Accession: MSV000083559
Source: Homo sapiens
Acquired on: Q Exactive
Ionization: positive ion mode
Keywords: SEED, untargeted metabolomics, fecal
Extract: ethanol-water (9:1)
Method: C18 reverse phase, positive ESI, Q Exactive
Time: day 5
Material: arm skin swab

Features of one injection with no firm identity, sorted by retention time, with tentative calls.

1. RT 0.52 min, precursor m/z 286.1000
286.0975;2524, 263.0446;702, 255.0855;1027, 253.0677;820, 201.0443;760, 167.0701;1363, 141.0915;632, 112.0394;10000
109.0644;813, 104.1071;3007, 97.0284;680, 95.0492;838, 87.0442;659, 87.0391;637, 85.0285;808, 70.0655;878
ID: Small ions: 112.0394 C5H6NO2+, 104.1071 C5H14NO+, 87.0442 C4H7O2+, 85.0285 C4H5O2+, 70.0655 C4H8N+.

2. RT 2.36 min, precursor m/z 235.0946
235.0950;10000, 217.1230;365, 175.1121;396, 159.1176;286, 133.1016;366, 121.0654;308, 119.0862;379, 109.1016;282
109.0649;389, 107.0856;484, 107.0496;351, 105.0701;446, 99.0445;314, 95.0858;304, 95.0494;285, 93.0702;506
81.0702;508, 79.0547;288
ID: C11H16NaO4+; most likely C11H16O4 as [M+Na]+. No structure assigned. Estimated probability 0.76.
Fragment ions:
79.0547 C6H7+
81.0702 C6H9+
93.0702 C7H9+
95.0494 C6H7O+
95.0858 C7H11+
99.0445 C5H7O2+
105.0701 C8H9+
107.0496 C7H7O+
107.0856 C8H11+
109.0649 C7H9O+
109.1016 C8H13+
119.0862 C9H11+
121.0654 C8H9O+
133.1016 C10H13+
235.0950 C11H16NaO4+ precursor

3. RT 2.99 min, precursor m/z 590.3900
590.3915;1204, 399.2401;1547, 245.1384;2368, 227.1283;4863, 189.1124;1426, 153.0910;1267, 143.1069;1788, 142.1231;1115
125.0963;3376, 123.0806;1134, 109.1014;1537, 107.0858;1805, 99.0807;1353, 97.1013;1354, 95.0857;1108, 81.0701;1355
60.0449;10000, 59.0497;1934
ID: Best ion formula, uncertain: C30H56NO10+. This ion alone may not settle the call. Estimated probability 0.72.
Fragment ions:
59.0497 C3H7O+
81.0701 C6H9+
95.0857 C7H11+
97.1013 C7H13+
99.0807 C6H11O+
107.0858 C8H11+
109.1014 C8H13+
143.1069 C8H15O2+
153.0910 C9H13O2+
189.1124 C9H17O4+
227.1283 C12H19O4+
245.1384 C12H21O5+
399.2401 C21H35O7+
590.3915 C30H56NO10+ precursor

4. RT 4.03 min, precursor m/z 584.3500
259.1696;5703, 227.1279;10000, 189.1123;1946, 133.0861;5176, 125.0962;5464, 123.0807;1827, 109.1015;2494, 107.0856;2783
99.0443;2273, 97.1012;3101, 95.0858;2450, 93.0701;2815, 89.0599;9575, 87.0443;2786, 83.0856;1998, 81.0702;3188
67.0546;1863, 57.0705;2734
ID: Small ions: 109.1015 C8H13+, 107.0856 C8H11+, 99.0443 C5H7O2+, 97.1012 C7H13+, 95.0858 C7H11+, 93.0701 C7H9+, 89.0599 C4H9O2+, 87.0443 C4H7O2+, 83.0856 C6H11+, 81.0702 C6H9+, 67.0546 C5H7+, 57.0705 C4H9+.

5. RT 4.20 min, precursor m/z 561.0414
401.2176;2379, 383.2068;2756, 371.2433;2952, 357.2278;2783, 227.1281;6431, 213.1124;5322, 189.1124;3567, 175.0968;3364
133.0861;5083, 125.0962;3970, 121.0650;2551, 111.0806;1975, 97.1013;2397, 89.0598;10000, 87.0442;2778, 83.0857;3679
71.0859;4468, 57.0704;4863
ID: Small ions: 133.0861 C6H13O3+, 97.1013 C7H13+, 89.0598 C4H9O2+, 87.0442 C4H7O2+, 83.0857 C6H11+, 71.0859 C5H11+, 57.0704 C4H9+.

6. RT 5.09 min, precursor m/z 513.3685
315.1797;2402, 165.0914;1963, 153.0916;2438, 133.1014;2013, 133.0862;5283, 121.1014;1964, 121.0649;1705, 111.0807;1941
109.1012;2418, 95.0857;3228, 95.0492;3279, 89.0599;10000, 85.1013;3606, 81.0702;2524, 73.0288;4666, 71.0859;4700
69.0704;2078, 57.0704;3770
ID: Small ions: 133.1014 C10H13+, 133.0862 C6H13O3+, 111.0807 C7H11O+, 109.1012 C8H13+, 95.0857 C7H11+, 89.0599 C4H9O2+, 85.1013 C6H13+, 81.0702 C6H9+, 73.0288 C3H5O2+, 71.0859 C5H11+, 69.0704 C5H9+, 57.0704 C4H9+.

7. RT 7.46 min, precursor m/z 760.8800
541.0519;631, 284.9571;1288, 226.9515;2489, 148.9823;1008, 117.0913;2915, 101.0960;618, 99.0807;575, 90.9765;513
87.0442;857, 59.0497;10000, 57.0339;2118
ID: Small ions: 117.0913 C6H13O2+, 99.0807 C6H11O+, 87.0442 C4H7O2+, 59.0497 C3H7O+, 57.0339 C3H5O+.
